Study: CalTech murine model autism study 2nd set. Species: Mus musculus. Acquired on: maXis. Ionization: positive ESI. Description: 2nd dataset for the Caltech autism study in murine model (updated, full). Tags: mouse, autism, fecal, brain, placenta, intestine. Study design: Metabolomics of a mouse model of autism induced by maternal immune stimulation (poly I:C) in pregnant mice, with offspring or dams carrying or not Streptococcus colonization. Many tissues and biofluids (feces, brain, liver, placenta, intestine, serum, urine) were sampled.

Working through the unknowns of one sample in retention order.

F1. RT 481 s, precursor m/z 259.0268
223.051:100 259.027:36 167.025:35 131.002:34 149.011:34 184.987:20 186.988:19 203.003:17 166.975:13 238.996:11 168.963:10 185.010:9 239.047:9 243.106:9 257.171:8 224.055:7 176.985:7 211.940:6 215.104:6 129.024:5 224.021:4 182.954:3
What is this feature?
Reads as metal adduct ion.

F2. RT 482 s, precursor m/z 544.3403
544.339:100[C28H51NO7P+ (precursor)] 184.074:78[C5H15NO4P+] 104.107:32[C5H14NO+] 125.001:6[C2H6O4P+] 86.099:5 527.340:4 542.325:4 526.334:3[C28H49NO6P+ (H2O lost)] 95.084:3 258.113:3 498.496:3 498.999:3 480.760:3 146.983:2 183.050:2 185.082:2 87.983:2 252.997:2 117.075:2 199.043:2 315.806:2 415.277:2
What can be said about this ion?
Probably LPC 20:4, C28H50NO7P, as [M+H]+.

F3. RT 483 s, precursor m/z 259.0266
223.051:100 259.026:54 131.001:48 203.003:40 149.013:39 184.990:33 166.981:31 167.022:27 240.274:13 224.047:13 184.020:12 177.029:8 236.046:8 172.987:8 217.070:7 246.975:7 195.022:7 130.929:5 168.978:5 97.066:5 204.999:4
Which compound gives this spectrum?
Reads as metal adduct ion.

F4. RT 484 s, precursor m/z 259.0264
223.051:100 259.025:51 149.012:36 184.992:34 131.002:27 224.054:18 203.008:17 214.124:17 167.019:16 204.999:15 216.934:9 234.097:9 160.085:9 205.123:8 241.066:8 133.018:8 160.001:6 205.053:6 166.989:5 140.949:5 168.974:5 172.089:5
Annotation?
Reads as iron adduct ion (FeC9H15O5+). This scan alone may not settle the call.

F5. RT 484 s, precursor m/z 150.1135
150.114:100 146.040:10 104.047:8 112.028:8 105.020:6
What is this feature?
Tentative composition C6H16NO3+.

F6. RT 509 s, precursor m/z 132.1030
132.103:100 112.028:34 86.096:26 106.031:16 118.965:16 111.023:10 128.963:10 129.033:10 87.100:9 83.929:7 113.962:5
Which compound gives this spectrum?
Ion formula C6H14NO2+; adduct and structure open. This scan alone may not settle the call.

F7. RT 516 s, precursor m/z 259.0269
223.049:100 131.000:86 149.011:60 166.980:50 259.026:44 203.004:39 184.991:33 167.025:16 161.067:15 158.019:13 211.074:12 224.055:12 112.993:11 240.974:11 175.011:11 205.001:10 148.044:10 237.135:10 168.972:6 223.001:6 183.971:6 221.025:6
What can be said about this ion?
Reads as metal adduct ion.

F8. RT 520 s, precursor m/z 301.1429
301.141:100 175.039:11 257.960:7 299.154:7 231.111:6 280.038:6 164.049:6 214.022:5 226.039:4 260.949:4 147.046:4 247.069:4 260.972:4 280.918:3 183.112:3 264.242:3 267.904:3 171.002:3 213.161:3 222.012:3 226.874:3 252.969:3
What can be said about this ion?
Tentative composition C16H22NaO4+. This scan alone may not settle the call.

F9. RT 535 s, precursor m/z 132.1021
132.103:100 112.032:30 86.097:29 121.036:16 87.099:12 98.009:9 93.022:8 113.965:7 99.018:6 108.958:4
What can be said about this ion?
Likely formula C6H13NO2 ([M+H]+, ion C6H14NO2+).

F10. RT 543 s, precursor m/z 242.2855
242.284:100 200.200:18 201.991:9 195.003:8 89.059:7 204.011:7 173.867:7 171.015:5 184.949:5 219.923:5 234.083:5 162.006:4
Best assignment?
Tentative composition C16H36N+.

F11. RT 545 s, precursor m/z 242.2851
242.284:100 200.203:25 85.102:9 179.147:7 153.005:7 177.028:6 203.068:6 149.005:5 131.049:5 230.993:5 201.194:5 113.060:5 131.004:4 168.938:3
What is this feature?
Tentative composition C16H36N+.

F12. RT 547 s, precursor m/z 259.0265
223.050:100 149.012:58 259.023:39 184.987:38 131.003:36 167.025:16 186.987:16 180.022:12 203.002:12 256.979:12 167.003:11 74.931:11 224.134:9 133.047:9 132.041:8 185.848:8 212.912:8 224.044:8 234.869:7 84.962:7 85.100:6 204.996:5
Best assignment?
Reads as metal adduct ion.

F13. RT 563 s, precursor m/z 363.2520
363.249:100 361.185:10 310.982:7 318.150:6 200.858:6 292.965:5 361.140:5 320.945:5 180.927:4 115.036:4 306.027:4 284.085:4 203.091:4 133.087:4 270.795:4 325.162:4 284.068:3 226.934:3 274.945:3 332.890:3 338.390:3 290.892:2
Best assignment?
Tentative composition C20H36NaO4+. Another ion of the same compound would help confirm this.

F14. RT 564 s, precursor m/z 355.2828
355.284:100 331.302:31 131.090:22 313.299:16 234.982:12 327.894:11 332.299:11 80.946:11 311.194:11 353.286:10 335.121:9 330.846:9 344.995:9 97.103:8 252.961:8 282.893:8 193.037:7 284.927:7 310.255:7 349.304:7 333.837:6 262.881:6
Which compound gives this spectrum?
Tentative composition C21H39O4+. This scan alone may not settle the call. Much of the strong signal is not assigned to this ion.

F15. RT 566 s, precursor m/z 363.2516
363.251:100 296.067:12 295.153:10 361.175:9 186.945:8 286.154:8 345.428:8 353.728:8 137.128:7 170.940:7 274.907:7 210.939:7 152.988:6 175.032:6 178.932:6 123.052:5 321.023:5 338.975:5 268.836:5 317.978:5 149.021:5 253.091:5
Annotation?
Tentative composition C20H36NaO4+. Another ion of the same compound would help confirm this.
